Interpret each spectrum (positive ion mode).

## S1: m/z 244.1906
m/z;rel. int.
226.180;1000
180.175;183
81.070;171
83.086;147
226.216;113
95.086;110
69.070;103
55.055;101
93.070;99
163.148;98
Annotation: Neutral losses: H2O to 226.180, CH2O2 + H2O to 180.175. Likely formula C13H25NO3 ([M+H]+, ion C13H26NO3+). It comes off at 4.5 min.

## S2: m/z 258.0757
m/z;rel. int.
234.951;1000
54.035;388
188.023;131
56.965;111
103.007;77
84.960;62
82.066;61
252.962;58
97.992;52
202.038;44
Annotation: Small ions: 82.066 C5H8N+, 54.035 C3H4N+. It comes off at 4.2 min.

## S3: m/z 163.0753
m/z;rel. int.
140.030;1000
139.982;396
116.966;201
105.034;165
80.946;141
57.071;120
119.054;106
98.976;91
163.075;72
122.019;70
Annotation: Ion formula probably C10H11O2+. Some main peaks are unassigned, so the spectrum may be mixed. It comes off at 4.4 min.

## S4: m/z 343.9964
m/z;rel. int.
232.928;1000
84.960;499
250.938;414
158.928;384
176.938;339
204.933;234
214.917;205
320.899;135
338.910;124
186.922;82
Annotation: Likely inorganic or metal-containing ion. It comes off at 0.7 min.

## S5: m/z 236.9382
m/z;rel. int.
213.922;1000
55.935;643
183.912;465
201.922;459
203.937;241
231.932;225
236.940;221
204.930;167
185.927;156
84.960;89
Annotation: Likely inorganic or metal-containing ion. It comes off at 3.1 min.

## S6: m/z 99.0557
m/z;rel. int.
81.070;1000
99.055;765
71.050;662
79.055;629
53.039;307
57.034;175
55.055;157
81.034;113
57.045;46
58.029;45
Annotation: Composition C4H7N2O+; not identified further. Another ion of the same compound would help confirm this. It comes off at 0.2 min.

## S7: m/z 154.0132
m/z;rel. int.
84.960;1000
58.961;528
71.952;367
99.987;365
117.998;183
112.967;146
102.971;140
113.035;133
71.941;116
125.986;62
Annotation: Likely inorganic or metal-containing ion. It comes off at 7.2 min.

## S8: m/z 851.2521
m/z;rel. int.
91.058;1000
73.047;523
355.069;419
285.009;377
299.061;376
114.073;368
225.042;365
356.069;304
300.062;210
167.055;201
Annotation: Likely siloxane background ion. It comes off at 10.3 min.

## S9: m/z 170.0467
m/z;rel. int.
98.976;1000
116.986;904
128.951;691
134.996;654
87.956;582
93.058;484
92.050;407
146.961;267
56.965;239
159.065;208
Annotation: Probably not a sample metabolite as such: calcium adduct ion, CaC4H13NO2Na+. It comes off at 3.1 min.

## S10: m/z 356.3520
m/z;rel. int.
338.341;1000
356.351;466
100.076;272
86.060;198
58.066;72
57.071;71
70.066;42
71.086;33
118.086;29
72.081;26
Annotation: Likely formula C22H45NO2 ([M+H]+, ion C22H46NO2+). It comes off at 7.3 min.

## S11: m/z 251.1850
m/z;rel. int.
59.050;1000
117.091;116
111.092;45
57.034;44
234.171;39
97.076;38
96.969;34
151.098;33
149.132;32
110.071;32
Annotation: [M+H]+ of C12H26O5; best candidate, uncertain: Tetrapropylene glycol, CC(O)COC(C)COC(C)COC(C)CO. It comes off at 10.0 min.
Structure candidates for C12H26O5 [M+H]+, most likely first: 0.51 Tetrapropylene glycol, CC(O)COC(C)COC(C)COC(C)CO; 0.07 CC(O)COCC(C)OC(C)COCC(C)O; 0.06 1-[2-[2-(2-hydroxypropoxy)propoxy]propoxy]propan-2-ol, CC(O)COCC(C)OCC(C)OCC(C)O; 0.04 3-[3-[3-(3-hydroxypropoxy)propoxy]propoxy]propan-1-ol, OCCCOCCCOCCCOCCCO; 0.32 none of these

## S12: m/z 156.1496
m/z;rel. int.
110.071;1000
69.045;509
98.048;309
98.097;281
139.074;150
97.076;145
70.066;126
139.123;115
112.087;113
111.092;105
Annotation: Neutral losses: NH3 to 139.123, C2H7N to 111.092, C3H9N to 97.076. Likely formula C8H17N3 ([M+H]+, ion C8H18N3+). It comes off at 10.0 min.

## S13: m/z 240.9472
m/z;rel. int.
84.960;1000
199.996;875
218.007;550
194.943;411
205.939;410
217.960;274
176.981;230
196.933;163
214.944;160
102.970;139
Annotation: Likely inorganic or metal-containing ion. It comes off at 3.8 min.

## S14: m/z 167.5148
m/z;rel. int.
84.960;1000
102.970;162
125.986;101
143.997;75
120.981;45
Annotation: Likely inorganic or metal-containing ion. It comes off at 6.1 min.

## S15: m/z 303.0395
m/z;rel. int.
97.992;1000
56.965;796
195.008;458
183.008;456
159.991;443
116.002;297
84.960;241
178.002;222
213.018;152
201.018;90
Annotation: Probably not a sample metabolite as such: calcium adduct ion, CaC10H15O8+. It comes off at 4.3 min.

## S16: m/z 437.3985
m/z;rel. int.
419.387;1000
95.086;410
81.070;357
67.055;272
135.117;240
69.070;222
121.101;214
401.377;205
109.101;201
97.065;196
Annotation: Neutral losses: 2 H2O to 401.377. Composition C28H53O3+; not identified further. It comes off at 9.7 min.

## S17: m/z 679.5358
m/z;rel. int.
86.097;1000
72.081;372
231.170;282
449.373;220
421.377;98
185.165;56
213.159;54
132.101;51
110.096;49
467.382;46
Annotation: Ion formula probably C38H71N4O6+. It comes off at 9.0 min.

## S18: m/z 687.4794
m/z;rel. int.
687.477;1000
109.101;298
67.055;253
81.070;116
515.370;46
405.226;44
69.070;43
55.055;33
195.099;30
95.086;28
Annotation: Small ions: 109.101 C8H13+, 81.070 C6H9+, 67.055 C5H7+. Ranked ion formulas (unconfirmed): C39H68NaO8+ (score 0.32, explains 86%). It comes off at 9.8 min.

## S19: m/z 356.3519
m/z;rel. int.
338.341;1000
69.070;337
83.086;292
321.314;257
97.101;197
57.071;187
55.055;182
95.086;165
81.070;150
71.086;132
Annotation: Composition C22H46NO2+; not identified further. It comes off at 7.7 min.

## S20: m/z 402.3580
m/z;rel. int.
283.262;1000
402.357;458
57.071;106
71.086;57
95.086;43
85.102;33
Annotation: Composition C23H48NO4+; not identified further. It comes off at 6.8 min.

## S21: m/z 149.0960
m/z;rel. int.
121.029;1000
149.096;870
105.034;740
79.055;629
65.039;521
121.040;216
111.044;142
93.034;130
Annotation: Neutral losses: C4H8 to 93.034. Composition C10H13O+; not identified further. It comes off at 7.6 min.
Structure candidates for C10H12O [M+H]+, most likely first: 0.25 Cuminaldehyde, CC(C)c1ccc(C=O)cc1; 0.05 Butyrophenone, CCCC(=O)c1ccccc1; 0.70 none of these

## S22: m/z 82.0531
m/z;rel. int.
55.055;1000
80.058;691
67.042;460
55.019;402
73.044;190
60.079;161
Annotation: Not annotated. It comes off at 0.1 min.

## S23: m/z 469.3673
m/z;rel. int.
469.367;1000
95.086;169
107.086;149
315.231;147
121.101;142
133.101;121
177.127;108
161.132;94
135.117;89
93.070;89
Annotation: Likely formula C31H48O3 ([M+H]+, ion C31H49O3+). It comes off at 7.8 min.

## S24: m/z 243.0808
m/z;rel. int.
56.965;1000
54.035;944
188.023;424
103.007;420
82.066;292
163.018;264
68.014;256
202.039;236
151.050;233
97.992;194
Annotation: Small ions: 82.066 C5H8N+, 68.014 C3H2NO+, 54.035 C3H4N+. It comes off at 5.3 min.

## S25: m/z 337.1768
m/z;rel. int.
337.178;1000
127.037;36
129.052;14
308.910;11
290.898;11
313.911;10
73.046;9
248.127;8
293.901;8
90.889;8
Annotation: Composition C20H26NaO3+; not identified further. Another ion of the same compound would help confirm this. It comes off at 6.2 min.

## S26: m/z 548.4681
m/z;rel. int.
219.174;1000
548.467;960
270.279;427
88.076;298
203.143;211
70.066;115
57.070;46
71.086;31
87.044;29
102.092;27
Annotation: Small ions: 88.076 C4H10NO+, 70.066 C4H8N+. It comes off at 7.8 min.

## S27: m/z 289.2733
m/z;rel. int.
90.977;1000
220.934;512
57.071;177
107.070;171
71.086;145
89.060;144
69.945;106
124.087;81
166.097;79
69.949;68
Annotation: Likely formula C17H36O3 ([M+H]+, ion C17H37O3+). Some main peaks are unassigned, so the spectrum may be mixed. It comes off at 7.7 min.

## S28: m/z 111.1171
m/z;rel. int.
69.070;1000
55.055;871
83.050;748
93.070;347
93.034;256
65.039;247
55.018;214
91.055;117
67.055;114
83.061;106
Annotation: Neutral losses: C3H6 to 69.070, C4H8 to 55.055. Composition C8H15+; not identified further. It comes off at 0.1 min.

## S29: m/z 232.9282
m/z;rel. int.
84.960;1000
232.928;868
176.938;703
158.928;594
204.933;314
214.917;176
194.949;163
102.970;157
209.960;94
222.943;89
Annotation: Likely inorganic or metal-containing ion. It comes off at 0.5 min.

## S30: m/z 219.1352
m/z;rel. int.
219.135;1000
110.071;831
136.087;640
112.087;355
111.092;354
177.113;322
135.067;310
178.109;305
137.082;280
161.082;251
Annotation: Ion formula probably C10H15N6+. It comes off at 9.7 min.

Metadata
Acquired on: Q Exactive Plus
Study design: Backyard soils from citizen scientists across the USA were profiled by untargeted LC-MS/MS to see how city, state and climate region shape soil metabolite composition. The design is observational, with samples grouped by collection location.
This injection: extract: methanol/dichloromethane/ethyl acetate/acetonitrile 1:1:1:1; material: backyard soil; setting: city: Blue Springs; state: MO; method: C18 reverse phase, positive mode, Q Exactive Plus
Data set: Universtiy of Oklahoma USA soils 2019
Tags: soil, citizen science
